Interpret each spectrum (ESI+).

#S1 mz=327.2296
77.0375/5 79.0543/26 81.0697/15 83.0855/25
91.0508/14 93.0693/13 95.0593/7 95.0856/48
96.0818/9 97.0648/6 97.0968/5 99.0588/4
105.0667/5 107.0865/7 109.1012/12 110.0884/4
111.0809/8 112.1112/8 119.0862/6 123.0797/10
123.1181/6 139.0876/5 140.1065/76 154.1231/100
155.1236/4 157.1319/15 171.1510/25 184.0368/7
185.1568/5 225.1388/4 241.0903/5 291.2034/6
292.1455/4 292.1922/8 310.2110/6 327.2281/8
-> Best ion formula, uncertain: C17H31N2O4+. Elutes at 152 s.
Assigned peaks: 77.0375 = C6H5+ | 79.0543 = C6H7+ | 81.0697 = C6H9+ | 83.0855 = C6H11+ | 91.0508 = C2H7N2O2+ | 93.0693 = C7H9+ | 95.0593 = C5H7N2+ | 95.0856 = C7H11+ | 96.0818 = C6H10N+ | 97.0648 = C6H9O+ | 105.0667 = C3H9N2O2+ | 107.0865 = C8H11+ | 109.1012 = C8H13+ | 111.0809 = C7H11O+ | 112.1112 = C7H14N+ | 119.0862 = C9H11+ | 123.0797 = C8H11O+ | 123.1181 = C9H15+ | 139.0876 = C7H11N2O+ (C10H20O3 lost) | 140.1065 = C8H14NO+ (C9H17NO3 lost) | 154.1231 = C9H16NO+ (C8H15NO3 lost) | 225.1388 = C15H17N2+ (C2H14O4 lost) | 292.1922 = C17H26NO3+ (H2O + NH3 lost) | 327.2281 = precursor

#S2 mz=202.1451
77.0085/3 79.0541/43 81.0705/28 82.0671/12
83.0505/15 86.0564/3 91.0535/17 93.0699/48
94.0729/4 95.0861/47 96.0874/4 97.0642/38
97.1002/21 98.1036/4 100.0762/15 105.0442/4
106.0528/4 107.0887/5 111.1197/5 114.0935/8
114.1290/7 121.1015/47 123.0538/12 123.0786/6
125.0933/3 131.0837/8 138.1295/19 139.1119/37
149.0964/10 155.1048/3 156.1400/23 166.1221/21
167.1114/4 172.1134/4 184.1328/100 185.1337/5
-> Ion C10H20NO3+, likely [M+H]+ of C10H19NO3; structure open. This scan alone may not settle the call. Elutes at 154 s.
Assigned peaks: 79.0541 = C6H7+ (C4H13NO3 lost) | 81.0705 = C6H9+ (C4H11NO3 lost) | 91.0535 = C7H7+ (C3H13NO3 lost) | 93.0699 = C7H9+ (C3H11NO3 lost) | 95.0861 = C7H11+ (C3H9NO3 lost) | 97.0642 = C6H9O+ (C4H11NO2 lost) | 97.1002 = C7H13+ (C3H7NO3 lost) | 100.0762 = C5H10NO+ (C5H10O2 lost) | 114.1290 = C7H16N+ (C3H4O3 lost) | 121.1015 = C9H13+ (CH7NO3 lost) | 139.1119 = C9H15O+ (CH5NO2 lost) | 149.0964 = C10H13O+ (2 H2O + NH3 lost) | 166.1221 = C10H16NO+ (2 H2O lost) | 184.1328 = C10H18NO2+ (H2O lost)
Ranked candidates for C10H19NO3 [M+H]+: 0.36 10-amino-10-oxodecanoic acid, NC(=O)CCCCCCCCC(=O)O | 0.64 not listed

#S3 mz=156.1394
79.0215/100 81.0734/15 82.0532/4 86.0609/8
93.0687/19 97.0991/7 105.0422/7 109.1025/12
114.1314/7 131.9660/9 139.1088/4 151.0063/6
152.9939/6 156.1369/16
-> The ion is C9H18NO+. Some main peaks are unassigned, so the spectrum may be mixed. Elutes at 155 s.

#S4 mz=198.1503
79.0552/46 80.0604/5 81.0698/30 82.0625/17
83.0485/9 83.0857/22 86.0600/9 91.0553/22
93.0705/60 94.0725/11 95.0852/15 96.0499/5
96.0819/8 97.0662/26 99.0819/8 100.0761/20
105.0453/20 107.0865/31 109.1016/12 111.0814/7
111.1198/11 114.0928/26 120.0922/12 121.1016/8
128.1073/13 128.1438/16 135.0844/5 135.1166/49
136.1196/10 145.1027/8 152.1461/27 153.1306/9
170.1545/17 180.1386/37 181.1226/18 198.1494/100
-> The ion is C11H20NO2+. This scan alone may not settle the call. Elutes at 157 s.
Assigned peaks: 79.0552 = C6H7+ (C5H13NO2 lost) | 81.0698 = C6H9+ (C5H11NO2 lost) | 83.0485 = C5H7O+ (C6H13NO lost) | 83.0857 = C6H11+ (C5H9NO2 lost) | 86.0600 = C4H8NO+ (C7H12O lost) | 91.0553 = C7H7+ (C4H13NO2 lost) | 93.0705 = C7H9+ (C4H11NO2 lost) | 95.0852 = C7H11+ (C4H9NO2 lost) | 96.0819 = C6H10N+ (C5H10O2 lost) | 100.0761 = C5H10NO+ (C6H10O lost) | 107.0865 = C8H11+ (C3H9NO2 lost) | 109.1016 = C8H13+ (C3H7NO2 lost) | 111.0814 = C7H11O+ (C4H9NO lost) | 121.1016 = C9H13+ (C2H7NO2 lost) | 128.1073 = C7H14NO+ (C4H6O lost) | 128.1438 = C8H18N+ (C3H2O2 lost) | 135.1166 = C10H15+ (CH5NO2 lost) | 170.1545 = C10H20NO+ (CO lost) | 180.1386 = C11H18NO+ (H2O lost) | 181.1226 = C11H17O2+ (NH3 lost) | 198.1494 = precursor

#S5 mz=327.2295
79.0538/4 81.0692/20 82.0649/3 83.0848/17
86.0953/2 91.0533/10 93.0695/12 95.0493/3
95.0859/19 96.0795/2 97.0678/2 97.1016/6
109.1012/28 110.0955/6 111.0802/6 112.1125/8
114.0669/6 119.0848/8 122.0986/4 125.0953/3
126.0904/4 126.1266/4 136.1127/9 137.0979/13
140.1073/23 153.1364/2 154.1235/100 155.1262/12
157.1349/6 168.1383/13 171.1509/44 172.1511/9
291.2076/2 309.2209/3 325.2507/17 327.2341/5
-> Best ion formula, uncertain: C17H31N2O4+. Elutes at 158 s.
Assigned peaks: 81.0692 = C6H9+ | 83.0848 = C6H11+ | 91.0533 = C7H7+ | 93.0695 = C7H9+ | 95.0859 = C7H11+ | 97.1016 = C7H13+ | 109.1012 = C8H13+ | 110.0955 = C7H12N+ | 111.0802 = C7H11O+ | 112.1125 = C7H14N+ | 119.0848 = C9H11+ | 136.1127 = C9H14N+ (C8H17NO4 lost) | 140.1073 = C8H14NO+ (C9H17NO3 lost) | 154.1235 = C9H16NO+ (C8H15NO3 lost) | 157.1349 = C8H17N2O+ (C9H14O3 lost) | 168.1383 = C10H18NO+ (C7H13NO3 lost)

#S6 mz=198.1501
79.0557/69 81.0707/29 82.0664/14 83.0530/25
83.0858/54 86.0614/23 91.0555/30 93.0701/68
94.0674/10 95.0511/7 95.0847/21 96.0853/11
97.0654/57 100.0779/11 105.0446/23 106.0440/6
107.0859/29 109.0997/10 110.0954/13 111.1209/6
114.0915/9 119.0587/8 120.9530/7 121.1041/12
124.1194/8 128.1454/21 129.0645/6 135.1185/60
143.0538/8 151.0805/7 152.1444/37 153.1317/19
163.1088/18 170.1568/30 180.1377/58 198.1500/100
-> The ion is C11H20NO2+. Elutes at 159 s.
Assigned peaks: 81.0707 = C6H9+ (C5H11NO2 lost) | 82.0664 = C5H8N+ (C6H12O2 lost) | 83.0858 = C6H11+ (C5H9NO2 lost) | 91.0555 = C7H7+ (C4H13NO2 lost) | 93.0701 = C7H9+ (C4H11NO2 lost) | 95.0847 = C7H11+ (C4H9NO2 lost) | 97.0654 = C6H9O+ (C5H11NO lost) | 107.0859 = C8H11+ (C3H9NO2 lost) | 110.0954 = C7H12N+ (C4H8O2 lost) | 114.0915 = C6H12NO+ (C5H8O lost) | 152.1444 = C10H18N+ (CH2O2 lost) | 180.1377 = C11H18NO+ (H2O lost) | 198.1500 = precursor

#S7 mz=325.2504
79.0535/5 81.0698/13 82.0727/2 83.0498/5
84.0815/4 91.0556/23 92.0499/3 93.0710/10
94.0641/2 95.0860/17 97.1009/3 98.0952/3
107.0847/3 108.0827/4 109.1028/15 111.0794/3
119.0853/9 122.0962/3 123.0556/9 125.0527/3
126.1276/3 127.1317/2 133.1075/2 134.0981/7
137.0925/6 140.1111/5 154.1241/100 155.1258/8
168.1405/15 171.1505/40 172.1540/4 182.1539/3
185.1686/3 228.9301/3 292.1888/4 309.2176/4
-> Best ion formula, uncertain: C18H33N2O3+. Elutes at 159 s.

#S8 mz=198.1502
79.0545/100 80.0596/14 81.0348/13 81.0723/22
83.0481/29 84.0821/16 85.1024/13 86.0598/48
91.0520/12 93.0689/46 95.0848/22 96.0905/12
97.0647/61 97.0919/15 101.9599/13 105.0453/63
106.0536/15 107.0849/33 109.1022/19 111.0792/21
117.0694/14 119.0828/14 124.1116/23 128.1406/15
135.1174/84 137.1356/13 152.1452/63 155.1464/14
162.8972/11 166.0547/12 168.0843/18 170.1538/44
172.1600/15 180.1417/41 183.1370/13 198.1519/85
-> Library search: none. No formula scored well. Precursor loses CO to 170.1538, C3H9NO2 to 107.0849. Fragments with one fitting formula: 135.1174 C10H15+, 109.1022 C8H13+, 86.0598 C4H8NO+, 85.1024 C6H13+, 81.0348 C5H5O+, 79.0545 C6H7+. Elutes at 160 s.

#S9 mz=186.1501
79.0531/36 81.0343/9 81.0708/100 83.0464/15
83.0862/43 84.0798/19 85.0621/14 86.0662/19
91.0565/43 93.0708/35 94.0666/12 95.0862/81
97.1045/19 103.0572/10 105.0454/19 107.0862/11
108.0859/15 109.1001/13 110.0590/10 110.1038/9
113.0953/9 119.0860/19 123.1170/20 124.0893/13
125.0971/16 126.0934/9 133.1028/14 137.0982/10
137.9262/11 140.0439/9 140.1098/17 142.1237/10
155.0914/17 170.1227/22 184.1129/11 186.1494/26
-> Ion C10H20NO2+, likely [M+H]+ of C10H19NO2; structure open. Elutes at 160 s.
Assigned peaks: 79.0531 = C6H7+ (C4H13NO2 lost) | 81.0343 = C5H5O+ (C5H15NO lost) | 81.0708 = C6H9+ (C4H11NO2 lost) | 83.0862 = C6H11+ (C4H9NO2 lost) | 84.0798 = C5H10N+ (C5H10O2 lost) | 93.0708 = C7H9+ (C3H11NO2 lost) | 95.0862 = C7H11+ (C3H9NO2 lost) | 107.0862 = C8H11+ (C2H9NO2 lost) | 109.1001 = C8H13+ (C2H7NO2 lost) | 113.0953 = C7H13O+ (C3H7NO lost) | 119.0860 = C9H11+ (CH9NO2 lost) | 123.1170 = C9H15+ (CH5NO2 lost) | 125.0971 = C8H13O+ (C2H7NO lost) | 142.1237 = C8H16NO+ (C2H4O lost) | 186.1494 = precursor
Ranked candidates for C10H19NO2 [M+H]+: 0.33 Atagabalin, CC1CC(CN)(CC(=O)O)CC1C | 0.67 not listed

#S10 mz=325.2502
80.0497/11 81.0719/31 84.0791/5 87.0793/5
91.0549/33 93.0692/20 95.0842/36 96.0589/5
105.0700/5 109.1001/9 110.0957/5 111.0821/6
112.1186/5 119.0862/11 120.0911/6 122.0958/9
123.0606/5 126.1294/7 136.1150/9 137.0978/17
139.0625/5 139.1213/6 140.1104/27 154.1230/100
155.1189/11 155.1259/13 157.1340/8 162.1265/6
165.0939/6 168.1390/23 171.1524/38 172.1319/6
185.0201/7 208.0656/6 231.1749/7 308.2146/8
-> Best ion formula, uncertain: C18H33N2O3+. Elutes at 160 s.
Assigned peaks: 80.0497 = C5H6N+ | 87.0793 = C5H11O+ | 91.0549 = C7H7+ | 93.0692 = C7H9+ | 105.0700 = C8H9+ | 109.1001 = C8H13+ | 110.0957 = C7H12N+ | 119.0862 = C9H11+ | 122.0958 = C8H12N+ | 154.1230 = C9H16NO+ (C9H17NO2 lost) | 155.1189 = C8H15N2O+ (C10H18O2 lost) | 157.1340 = C8H17N2O+ (C10H16O2 lost) | 168.1390 = C10H18NO+ (C8H15NO2 lost) | 231.1749 = C16H23O+ (C2H10N2O2 lost)
Ranked candidates for C18H32N2O3 [M+H]+: 0.21 NCC1(CC(=O)NCC2(CC(=O)O)CCCCC2)CCCCC1 | 0.79 not listed

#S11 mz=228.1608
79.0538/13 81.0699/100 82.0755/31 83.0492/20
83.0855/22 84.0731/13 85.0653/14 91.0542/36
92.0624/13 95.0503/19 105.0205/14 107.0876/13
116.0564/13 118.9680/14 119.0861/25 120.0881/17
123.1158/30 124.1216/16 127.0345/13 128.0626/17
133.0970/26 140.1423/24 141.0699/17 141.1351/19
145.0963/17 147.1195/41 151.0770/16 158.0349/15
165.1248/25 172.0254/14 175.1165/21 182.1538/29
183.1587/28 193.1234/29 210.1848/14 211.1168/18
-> The ion is C12H22NO3+. Elutes at 161 s.

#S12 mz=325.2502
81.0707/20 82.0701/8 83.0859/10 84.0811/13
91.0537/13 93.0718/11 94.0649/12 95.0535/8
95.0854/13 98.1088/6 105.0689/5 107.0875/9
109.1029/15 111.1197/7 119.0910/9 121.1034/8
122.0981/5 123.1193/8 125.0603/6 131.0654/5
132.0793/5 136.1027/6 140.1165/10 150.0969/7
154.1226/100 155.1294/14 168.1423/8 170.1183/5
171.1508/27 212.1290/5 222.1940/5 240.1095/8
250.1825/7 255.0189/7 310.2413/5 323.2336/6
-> Best ion formula, uncertain: C18H33N2O3+. Elutes at 161 s.
Assigned peaks: 81.0707 = C6H9+ | 83.0859 = C6H11+ | 84.0811 = C5H10N+ | 91.0537 = C7H7+ | 94.0649 = C6H8N+ | 95.0854 = C7H11+ | 105.0689 = C8H9+ | 125.0603 = C7H9O2+ | 154.1226 = C9H16NO+ (C9H17NO2 lost) | 170.1183 = C9H16NO2+ (C9H17NO lost) | 212.1290 = C11H18NO3+ (C7H15N lost)
Ranked candidates for C18H29NO3 [M+NH4]+: 0.13 Hoshinolactam, CCCC1CC1C=CC(=O)OC1C(CC(C)C)NC(=O)C1C | 0.87 not listed

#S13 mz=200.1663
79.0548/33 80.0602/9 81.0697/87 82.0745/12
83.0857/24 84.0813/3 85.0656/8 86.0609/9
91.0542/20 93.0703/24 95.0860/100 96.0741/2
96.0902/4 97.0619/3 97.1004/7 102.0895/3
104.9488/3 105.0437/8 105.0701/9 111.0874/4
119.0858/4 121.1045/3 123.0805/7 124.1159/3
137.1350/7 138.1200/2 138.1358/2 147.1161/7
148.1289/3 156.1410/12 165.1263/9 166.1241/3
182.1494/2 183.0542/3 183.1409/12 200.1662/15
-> Best ion formula, uncertain: C11H22NO2+. Elutes at 164 s.
Assigned peaks: 79.0548 = C6H7+ (C5H15NO2 lost) | 81.0697 = C6H9+ (C5H13NO2 lost) | 83.0857 = C6H11+ (C5H11NO2 lost) | 85.0656 = C5H9O+ (C6H13NO lost) | 86.0609 = C4H8NO+ (C7H14O lost) | 91.0542 = C7H7+ (C4H15NO2 lost) | 93.0703 = C7H9+ (C4H13NO2 lost) | 95.0860 = C7H11+ (C4H11NO2 lost) | 97.1004 = C7H13+ (C4H9NO2 lost) | 105.0701 = C8H9+ (C3H13NO2 lost) | 119.0858 = C9H11+ (C2H11NO2 lost) | 123.0805 = C8H11O+ (C3H11NO lost) | 147.1161 = C11H15+ (2 H2O + NH3 lost) | 165.1263 = C11H17O+ (H2O + NH3 lost) | 200.1662 = precursor

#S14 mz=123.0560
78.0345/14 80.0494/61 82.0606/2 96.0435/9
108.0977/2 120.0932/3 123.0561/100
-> Likely Nicotinamide, NC(=O)c1cccnc1 (C6H6N2O, [M+H]+). Elutes at 164 s.
Assigned peaks: 78.0345 = C5H4N+ (CH3NO lost) | 80.0494 = C5H6N+ (HNCO lost) | 96.0435 = C5H6NO+ (HCN lost) | 123.0561 = precursor
Ranked candidates for C6H6N2O [M+H]+: 0.89 Nicotinamide, NC(=O)c1cccnc1 | 0.11 not listed

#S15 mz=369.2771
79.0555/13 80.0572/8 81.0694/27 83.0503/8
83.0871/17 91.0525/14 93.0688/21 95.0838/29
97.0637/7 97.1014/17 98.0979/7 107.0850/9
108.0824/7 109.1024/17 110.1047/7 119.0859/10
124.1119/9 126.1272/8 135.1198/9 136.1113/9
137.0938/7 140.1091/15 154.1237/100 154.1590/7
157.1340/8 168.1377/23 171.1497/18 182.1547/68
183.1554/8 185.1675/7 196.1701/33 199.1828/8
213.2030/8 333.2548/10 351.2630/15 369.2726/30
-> Best ion formula, uncertain: C20H37N2O4+. This scan alone may not settle the call. Elutes at 164 s.
Assigned peaks: 79.0555 = C6H7+ | 81.0694 = C6H9+ | 83.0503 = C5H7O+ | 93.0688 = C7H9+ | 97.0637 = C6H9O+ | 97.1014 = C7H13+ | 107.0850 = C8H11+ | 109.1024 = C8H13+ | 119.0859 = C9H11+ | 124.1119 = C8H14N+ | 126.1272 = C8H16N+ | 136.1113 = C9H14N+ | 154.1237 = C9H16NO+ | 154.1590 = C10H20N+ | 157.1340 = C8H17N2O+ | 168.1377 = C10H18NO+ | 171.1497 = C9H19N2O+ (C11H18O3 lost) | 182.1547 = C11H20NO+ (C9H17NO3 lost) | 196.1701 = C12H22NO+ (C8H15NO3 lost) | 333.2548 = C20H33N2O2+ (2 H2O lost) | 351.2630 = C20H35N2O3+ (H2O lost) | 369.2726 = precursor
Ranked candidates for C20H36N2O4 [M+H]+: 0.24 NCC1(CC(=O)OCCOC(=O)CC2(CN)CCCCC2)CCCCC1 | 0.76 not listed

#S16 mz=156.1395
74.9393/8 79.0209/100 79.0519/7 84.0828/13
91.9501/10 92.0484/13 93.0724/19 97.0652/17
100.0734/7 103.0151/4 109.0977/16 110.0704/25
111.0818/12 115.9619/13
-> Best ion formula, uncertain: C9H18NO+. Some main peaks are unassigned, so the spectrum may be mixed. Elutes at 165 s.

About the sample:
Sample origin: Mus musculus
MS platform: maXis
Run details: material: footpad tissue
Dataset: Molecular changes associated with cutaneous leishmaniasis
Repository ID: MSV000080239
